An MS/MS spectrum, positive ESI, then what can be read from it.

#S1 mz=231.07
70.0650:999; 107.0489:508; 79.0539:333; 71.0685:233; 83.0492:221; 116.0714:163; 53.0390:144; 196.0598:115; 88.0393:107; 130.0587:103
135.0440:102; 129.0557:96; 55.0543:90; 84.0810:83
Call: Small ions: 107.0489 C7H7O+, 83.0492 C5H7O+, 79.0539 C6H7+, 55.0543 C4H7+, 53.0390 C4H5+. No formula scored well. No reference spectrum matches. tR 682 s.

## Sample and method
Source: Homo sapiens
MS platform: Q Exactive
Extract: chloroform/methanol/water (1:3:1)
Method: pHILIC, Q Exactive, positive mode MS/MS
Material: urine
Clinical group: resistant hypertension patients
Smoking: NonSmoker
Study: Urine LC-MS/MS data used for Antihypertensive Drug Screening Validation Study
